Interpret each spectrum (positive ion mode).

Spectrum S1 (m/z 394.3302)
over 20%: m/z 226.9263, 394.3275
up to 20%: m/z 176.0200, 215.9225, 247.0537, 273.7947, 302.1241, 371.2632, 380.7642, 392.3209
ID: Tentative composition C22H45NNaO3+. This ion alone may not settle the call. Much of the strong signal is not assigned to this ion. Retention time: 9.5 min.

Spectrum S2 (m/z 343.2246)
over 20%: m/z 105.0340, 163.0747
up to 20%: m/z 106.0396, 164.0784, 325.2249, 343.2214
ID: [M+Na]+ of C20H32O3; best candidate, uncertain: Grindelic acid, CC1=CCC2C(C)(C)CCCC2(C)C12CCC(C)(CC(=O)O)O2. A better scan would help confirm this. Retention time: 9.6 min.
Structure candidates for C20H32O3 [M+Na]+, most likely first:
  56% Grindelic acid, CC1=CCC2C(C)(C)CCCC2(C)C12CCC(C)(CC(=O)O)O2
  44% other
Assigned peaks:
  105.0340 C7H5O+
  163.0747 C10H11O2+
  343.2214 C20H32NaO3+ precursor

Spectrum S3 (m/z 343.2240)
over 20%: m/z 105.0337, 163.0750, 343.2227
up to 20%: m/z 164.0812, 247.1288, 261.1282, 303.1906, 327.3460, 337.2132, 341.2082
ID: Ranked ion formulas (unconfirmed): C17H31N2O5+ (65% of fragment height); C20H32NaO3+ (61% of fragment height). Retention time: 9.6 min.

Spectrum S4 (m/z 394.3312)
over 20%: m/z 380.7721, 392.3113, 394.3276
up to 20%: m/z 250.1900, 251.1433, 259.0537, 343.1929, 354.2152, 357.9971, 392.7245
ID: Ion formula C22H45NNaO3+; adduct and structure open. This ion alone may not settle the call. Retention time: 9.7 min.

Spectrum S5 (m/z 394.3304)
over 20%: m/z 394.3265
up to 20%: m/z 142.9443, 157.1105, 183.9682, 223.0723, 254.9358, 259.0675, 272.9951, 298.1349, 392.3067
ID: Tentative composition C22H45NNaO3+. This ion alone may not settle the call. Retention time: 9.7 min.

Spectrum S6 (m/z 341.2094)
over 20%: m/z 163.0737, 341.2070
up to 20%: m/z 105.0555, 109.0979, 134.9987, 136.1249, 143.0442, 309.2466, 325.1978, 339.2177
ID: Tentative composition C22H29O3+. A better scan would help confirm this. Retention time: 9.7 min.
Assigned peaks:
  105.0555 C4H9O3+
  163.0737 C10H11O2+
  341.2070 C22H29O3+ precursor

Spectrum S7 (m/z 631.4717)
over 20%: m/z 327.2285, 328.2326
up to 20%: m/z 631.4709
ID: Tentative composition C40H64NaO4+. Retention time: 10.0 min.

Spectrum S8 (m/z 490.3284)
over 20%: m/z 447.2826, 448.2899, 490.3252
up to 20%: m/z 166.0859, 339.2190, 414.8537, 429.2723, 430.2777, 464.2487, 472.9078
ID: Likely the lipid LPE O-18:0 (C23H50NO6P, [M+Na]+). A better scan would help confirm this. Retention time: 10.3 min.
Assigned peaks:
  166.0859 C9H12NO2+
  429.2723 C21H43NaO5P+ (loss of C2H7NO)
  447.2826 C21H45NaO6P+ (loss of C2H5N)
  490.3252 C23H50NNaO6P+ precursor

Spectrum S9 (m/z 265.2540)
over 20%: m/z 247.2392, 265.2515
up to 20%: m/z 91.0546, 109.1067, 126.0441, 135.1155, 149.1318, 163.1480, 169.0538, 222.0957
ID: Tentative composition C18H33O+. Retention time: 10.3 min.

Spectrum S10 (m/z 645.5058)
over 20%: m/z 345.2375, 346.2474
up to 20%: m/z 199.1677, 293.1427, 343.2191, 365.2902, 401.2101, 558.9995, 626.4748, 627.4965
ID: Ranked ion formulas (unconfirmed): C35H69N2O8+ (71% of fragment height). Retention time: 10.3 min.

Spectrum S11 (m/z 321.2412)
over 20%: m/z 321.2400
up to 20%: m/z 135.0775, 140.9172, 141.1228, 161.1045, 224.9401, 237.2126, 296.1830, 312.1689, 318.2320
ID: Tentative composition C20H33O3+. A better scan would help confirm this. Retention time: 10.4 min.

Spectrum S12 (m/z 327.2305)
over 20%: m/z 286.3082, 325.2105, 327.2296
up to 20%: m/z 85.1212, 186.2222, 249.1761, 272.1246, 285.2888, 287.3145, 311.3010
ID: Tentative composition C20H32NaO2+. This ion alone may not settle the call. Retention time: 10.5 min.

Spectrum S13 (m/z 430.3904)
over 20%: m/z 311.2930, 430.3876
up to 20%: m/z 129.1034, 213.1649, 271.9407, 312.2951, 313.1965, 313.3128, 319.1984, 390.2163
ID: Tentative composition C25H52NO4+. Retention time: 10.5 min.

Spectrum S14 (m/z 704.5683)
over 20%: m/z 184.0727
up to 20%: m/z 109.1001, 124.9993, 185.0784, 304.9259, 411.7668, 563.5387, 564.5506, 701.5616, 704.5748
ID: A weak lead: PC O-31:1, C39H78NO7P, [M+H]+. A better scan would help confirm this. Retention time: 11.0 min.
Assigned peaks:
  109.1001 C8H13+
  124.9993 C2H6O4P+
  184.0727 C5H15NO4P+
  563.5387 C37H71O3+

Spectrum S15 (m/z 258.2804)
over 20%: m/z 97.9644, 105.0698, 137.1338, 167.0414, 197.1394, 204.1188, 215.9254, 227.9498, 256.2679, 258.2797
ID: Tentative composition C16H36NO+. A better scan would help confirm this. Much of the strong signal is not assigned to this ion. Retention time: 11.1 min.

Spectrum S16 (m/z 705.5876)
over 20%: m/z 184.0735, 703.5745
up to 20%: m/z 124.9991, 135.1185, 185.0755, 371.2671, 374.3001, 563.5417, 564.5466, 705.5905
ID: Ion C39H82N2O6P+, likely [M+H]+ of C39H81N2O6P; structure open. Retention time: 11.2 min.

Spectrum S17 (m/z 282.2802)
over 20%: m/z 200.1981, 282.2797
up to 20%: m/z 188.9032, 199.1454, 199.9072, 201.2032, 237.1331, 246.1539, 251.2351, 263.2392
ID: Tentative composition C18H36NO+. A better scan would help confirm this. Retention time: 11.3 min.

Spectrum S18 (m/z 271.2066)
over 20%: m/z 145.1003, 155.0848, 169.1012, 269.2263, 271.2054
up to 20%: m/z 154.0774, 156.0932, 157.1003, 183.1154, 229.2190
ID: Tentative composition C19H27O+. Retention time: 11.3 min.

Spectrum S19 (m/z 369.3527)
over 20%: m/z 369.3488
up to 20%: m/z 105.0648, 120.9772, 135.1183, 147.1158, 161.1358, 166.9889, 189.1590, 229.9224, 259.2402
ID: Ion formula C27H45+; adduct and structure open. A better scan would help confirm this. Retention time: 11.3 min.

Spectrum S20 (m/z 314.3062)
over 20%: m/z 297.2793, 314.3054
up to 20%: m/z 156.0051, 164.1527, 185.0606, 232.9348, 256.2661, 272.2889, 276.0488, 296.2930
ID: Ion formula C19H40NO2+; adduct and structure open. Retention time: 11.3 min.

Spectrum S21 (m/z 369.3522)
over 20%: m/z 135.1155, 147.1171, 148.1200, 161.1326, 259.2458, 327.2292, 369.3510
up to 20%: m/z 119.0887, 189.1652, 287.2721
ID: Ion formula C27H45+; adduct and structure open. Retention time: 11.3 min.

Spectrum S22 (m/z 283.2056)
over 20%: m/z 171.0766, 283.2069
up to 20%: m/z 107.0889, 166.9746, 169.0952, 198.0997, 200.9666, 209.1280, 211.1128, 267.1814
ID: Tentative composition C20H27O+. A better scan would help confirm this. Much of the strong signal is not assigned to this ion. Retention time: 11.4 min.

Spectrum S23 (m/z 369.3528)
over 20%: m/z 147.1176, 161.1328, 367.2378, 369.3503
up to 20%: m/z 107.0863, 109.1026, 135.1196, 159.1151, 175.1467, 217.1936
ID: Ion formula C27H45+; adduct and structure open. Retention time: 11.5 min.
Structure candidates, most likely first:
  6% CC(C)CCCC(C)C1CC2C3CC=C4CC(O)CCC4(C)C3CCC2(C)C1 as [M+H-H2O]+
  5% 5-beta-cholestan-3-beta,6-beta-diol, CC(C)CCCC(C)C1CCC2C3CC(O)C4CC(O)CCC4(C)C3CCC12C as [M+H-2H2O]+
  5% CCCCCCC(C)C1CCC2C3CC=C4CC(O)CCC4(C)C3CCC12C as [M+H-H2O]+
  4% 5beta-cholestane-3alpha,7alpha-diol, CC(C)CCCC(C)C1CCC2C3C(O)CC4CC(O)CCC4(C)C3CCC12C as [M+H-2H2O]+
  3% CC(CCC(C)(C)C)C1CCC2C3CC=C4CC(O)CCC4(C)C3CCC12C as [M+H-H2O]+
  77% other
Assigned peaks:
  107.0863 C8H11+
  109.1026 C8H13+
  147.1176 C11H15+
  159.1151 C12H15+
  161.1328 C12H17+
  175.1467 C13H19+
  217.1936 C16H25+
  369.3503 C27H45+ precursor

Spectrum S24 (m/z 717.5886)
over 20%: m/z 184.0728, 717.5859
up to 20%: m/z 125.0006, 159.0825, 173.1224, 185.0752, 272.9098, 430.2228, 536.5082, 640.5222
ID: Ion C40H82N2O6P+, likely [M+H]+ of C40H81N2O6P; structure open. Likely class: Sphingolipids. Retention time: 11.5 min.
Assigned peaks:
  125.0006 C2H6O4P+
  184.0728 C5H15NO4P+
  717.5859 C40H82N2O6P+ precursor

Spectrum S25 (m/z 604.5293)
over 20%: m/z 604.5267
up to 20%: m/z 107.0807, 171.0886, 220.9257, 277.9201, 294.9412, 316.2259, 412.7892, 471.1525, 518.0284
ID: Tentative composition C36H71NNaO4+. This ion alone may not settle the call. Retention time: 11.7 min.

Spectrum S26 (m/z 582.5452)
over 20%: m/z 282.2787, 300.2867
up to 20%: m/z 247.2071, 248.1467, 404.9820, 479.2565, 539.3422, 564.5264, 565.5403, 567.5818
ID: A weak lead: Cer 36:1;O3, C36H71NO4, [M+H]+. Retention time: 11.7 min.
Assigned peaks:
  247.2071 C17H27O+
  282.2787 C18H36NO+
  300.2867 C18H38NO2+

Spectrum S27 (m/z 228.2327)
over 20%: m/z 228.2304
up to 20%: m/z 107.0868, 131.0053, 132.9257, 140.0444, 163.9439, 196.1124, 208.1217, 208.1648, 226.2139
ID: Tentative composition C14H30NO+. A better scan would help confirm this. Retention time: 11.7 min.

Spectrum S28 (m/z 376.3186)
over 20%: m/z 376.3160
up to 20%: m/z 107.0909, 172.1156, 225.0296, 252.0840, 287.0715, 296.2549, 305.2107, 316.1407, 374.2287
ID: Tentative composition C24H42NO2+. A better scan would help confirm this. Retention time: 11.7 min.

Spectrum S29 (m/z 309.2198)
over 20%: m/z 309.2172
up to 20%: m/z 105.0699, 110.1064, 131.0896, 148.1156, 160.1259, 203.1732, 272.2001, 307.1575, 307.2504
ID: Ion formula C20H30NaO+; adduct and structure open. This ion alone may not settle the call. Retention time: 11.7 min.

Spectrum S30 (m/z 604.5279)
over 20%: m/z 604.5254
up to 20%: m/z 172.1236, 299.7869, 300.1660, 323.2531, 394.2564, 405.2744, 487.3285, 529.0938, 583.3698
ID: Ion formula C36H71NNaO4+; adduct and structure open. This ion alone may not settle the call. Retention time: 11.8 min.

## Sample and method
Organism or sample type: Actinomyces sp. XH001
Mass spectrometer: maXis
This injection: material: biofilm extract
Data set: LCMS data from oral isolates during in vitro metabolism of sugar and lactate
